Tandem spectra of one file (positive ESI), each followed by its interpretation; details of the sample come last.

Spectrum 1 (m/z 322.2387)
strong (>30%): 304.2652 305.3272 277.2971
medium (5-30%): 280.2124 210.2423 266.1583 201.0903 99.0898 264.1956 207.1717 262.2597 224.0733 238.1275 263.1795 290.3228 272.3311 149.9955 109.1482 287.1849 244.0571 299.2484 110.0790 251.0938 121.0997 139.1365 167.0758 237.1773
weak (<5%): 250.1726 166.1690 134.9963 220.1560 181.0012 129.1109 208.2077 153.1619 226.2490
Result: Best ion formula, uncertain: C19H32NO3+. This scan alone may not settle the call. Some main peaks are unassigned, so the spectrum may be mixed. RT 10.1 min.

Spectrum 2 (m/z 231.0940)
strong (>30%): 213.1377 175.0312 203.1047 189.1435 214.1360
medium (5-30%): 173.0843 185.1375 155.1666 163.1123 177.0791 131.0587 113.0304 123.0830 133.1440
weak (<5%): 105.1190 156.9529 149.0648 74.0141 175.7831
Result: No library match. No confident formula. Precursor loses C4H8 to 175.0312. RT 5.2 min.

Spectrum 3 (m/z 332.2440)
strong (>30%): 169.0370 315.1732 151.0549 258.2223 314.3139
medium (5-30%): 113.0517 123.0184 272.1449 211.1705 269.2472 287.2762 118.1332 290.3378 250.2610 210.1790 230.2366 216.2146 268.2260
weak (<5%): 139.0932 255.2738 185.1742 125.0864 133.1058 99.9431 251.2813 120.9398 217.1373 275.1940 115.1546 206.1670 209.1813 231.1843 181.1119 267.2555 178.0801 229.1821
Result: Best ion formula, uncertain: C17H34NO5+. Some main peaks are unassigned, so the spectrum may be mixed. RT 6.0 min.

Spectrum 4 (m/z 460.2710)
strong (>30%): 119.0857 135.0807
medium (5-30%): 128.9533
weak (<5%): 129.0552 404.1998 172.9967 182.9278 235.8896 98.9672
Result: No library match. Candidate ion formulas, none certain: C26H38NO6+ 0.37. Low-mass fragments fit 135.0807 C9H11O+, 119.0857 C9H11+. RT 8.9 min.

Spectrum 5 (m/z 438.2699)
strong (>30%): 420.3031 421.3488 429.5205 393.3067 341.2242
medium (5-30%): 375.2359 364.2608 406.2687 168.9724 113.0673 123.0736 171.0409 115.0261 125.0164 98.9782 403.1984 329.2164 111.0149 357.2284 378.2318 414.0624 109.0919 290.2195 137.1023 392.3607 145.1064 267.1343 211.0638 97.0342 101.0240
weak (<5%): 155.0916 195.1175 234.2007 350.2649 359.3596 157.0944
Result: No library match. No confident formula. Low-mass fragments fit 171.0409 C6H7N2O4+, 101.0240 C4H5O3+. RT 3.1 min.

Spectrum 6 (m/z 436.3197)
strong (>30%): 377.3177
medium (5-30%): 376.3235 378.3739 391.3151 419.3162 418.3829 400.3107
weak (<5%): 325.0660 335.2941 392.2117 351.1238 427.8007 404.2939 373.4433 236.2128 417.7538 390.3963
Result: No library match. Candidate ion formulas, none certain: C22H47NO5P+ 0.12. RT 7.8 min.

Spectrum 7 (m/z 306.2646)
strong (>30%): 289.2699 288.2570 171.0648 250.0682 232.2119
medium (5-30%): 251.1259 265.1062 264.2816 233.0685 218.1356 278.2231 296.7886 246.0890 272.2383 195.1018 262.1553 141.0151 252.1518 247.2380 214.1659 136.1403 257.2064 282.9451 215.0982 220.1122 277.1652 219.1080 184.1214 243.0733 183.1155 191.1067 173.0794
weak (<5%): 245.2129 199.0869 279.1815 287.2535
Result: Best ion formula, uncertain: C16H36NO4+. This ion alone may not settle the call. Some main peaks are unassigned, so the spectrum may be mixed. RT 9.8 min.

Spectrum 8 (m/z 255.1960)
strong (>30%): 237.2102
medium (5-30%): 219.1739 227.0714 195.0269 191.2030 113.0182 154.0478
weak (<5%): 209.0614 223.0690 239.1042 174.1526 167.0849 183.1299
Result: Best ion formula, uncertain: C15H27O3+. Some main peaks are unassigned, so the spectrum may be mixed. RT 6.9 min.

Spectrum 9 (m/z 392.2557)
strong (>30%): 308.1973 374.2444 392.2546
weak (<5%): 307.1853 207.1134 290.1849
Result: Ion C21H34N3O4+, likely [M+H]+ of C21H33N3O4; structure open. This scan alone may not settle the call. RT 11.8 min.
Assigned peaks: 392.2546 C21H34N3O4+ (precursor) | 374.2444 C21H32N3O3+ loss of H2O | 308.1973 C16H26N3O3+ loss of C5H8O

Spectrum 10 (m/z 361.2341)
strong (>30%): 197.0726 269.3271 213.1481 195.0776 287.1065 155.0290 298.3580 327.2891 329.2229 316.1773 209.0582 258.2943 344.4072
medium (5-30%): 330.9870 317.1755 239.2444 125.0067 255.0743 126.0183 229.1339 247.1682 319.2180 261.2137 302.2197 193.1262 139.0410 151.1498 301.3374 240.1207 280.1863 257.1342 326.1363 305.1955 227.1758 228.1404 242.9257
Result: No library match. No confident formula. Precursor loses C2H7N to 316.1773. Low-mass fragments fit 126.0183 C5H4NO3+. RT 4.8 min.

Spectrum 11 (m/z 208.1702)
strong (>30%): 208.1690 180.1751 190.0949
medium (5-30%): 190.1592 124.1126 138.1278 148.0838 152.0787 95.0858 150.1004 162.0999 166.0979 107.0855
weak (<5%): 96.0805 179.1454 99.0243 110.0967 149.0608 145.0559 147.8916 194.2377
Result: Best ion formula, uncertain: C13H22NO+. This scan alone may not settle the call. RT 6.4 min.
Assigned peaks: 208.1690 C13H22NO+ (precursor) | 190.1592 C13H20N+ loss of H2O | 180.1751 C12H22N+ loss of CO | 138.1278 C9H16N+ loss of C4H6O | 124.1126 C8H14N+ loss of C5H8O | 110.0967 C7H12N+ loss of C6H10O | 107.0855 C8H11+ | 96.0805 C6H10N+ | 95.0858 C7H11+

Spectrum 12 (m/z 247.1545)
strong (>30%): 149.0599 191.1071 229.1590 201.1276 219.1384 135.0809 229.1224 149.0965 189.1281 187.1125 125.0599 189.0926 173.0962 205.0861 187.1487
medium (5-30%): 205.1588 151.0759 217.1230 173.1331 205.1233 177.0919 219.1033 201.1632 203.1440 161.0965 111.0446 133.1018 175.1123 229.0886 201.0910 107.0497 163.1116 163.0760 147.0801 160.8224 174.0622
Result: Best ion formula, uncertain: C12H23O5+. The call may need more than this one scan. RT 5.5 min.

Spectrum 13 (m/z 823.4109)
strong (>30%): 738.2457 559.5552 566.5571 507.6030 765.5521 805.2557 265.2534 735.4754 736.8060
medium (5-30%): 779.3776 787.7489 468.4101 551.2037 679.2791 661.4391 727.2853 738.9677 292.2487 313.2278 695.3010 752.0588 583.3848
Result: Best ion formula, uncertain: C40H64NaO16+. This ion alone may not settle the call. Some main peaks are unassigned, so the spectrum may be mixed. RT 11.2 min.

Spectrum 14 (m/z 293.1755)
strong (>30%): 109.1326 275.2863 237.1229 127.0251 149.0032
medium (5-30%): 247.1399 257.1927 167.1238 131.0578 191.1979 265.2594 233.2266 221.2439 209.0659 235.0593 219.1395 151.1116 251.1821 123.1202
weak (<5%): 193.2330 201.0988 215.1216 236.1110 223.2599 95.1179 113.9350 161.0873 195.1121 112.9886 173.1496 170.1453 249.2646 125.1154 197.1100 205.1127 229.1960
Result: Ion formula C17H25O4+; adduct and structure open. This scan alone may not settle the call. Some main peaks are unassigned, so the spectrum may be mixed. RT 11.9 min.

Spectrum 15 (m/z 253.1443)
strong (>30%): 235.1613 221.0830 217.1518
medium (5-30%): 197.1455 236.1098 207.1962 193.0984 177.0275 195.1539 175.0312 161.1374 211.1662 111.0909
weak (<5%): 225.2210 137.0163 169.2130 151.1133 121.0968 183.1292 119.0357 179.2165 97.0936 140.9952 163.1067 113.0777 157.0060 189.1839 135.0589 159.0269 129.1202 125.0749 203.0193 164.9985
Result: Ion formula C14H21O4+; adduct and structure open. This scan alone may not settle the call. Some main peaks are unassigned, so the spectrum may be mixed. RT 11.4 min.

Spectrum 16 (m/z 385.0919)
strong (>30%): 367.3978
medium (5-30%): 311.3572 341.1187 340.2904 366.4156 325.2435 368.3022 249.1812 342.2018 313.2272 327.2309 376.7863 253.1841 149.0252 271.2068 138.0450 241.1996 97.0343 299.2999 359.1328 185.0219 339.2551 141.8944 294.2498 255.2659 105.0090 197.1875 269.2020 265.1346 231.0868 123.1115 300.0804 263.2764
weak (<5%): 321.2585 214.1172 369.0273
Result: Best ion formula, uncertain: C20H17O8+. This scan alone may not settle the call. Some main peaks are unassigned, so the spectrum may be mixed. RT 8.2 min.

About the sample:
Source: Homo sapiens
MS platform: LTQ Orbitrap Velos
Study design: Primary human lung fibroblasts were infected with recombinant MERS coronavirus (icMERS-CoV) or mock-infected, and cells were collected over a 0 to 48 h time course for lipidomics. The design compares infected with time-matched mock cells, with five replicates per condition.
Treatment: mock infection (no virus)
Method: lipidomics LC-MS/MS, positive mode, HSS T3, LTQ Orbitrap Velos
Time: 36 h
Material: primary lung fibroblasts
Dataset: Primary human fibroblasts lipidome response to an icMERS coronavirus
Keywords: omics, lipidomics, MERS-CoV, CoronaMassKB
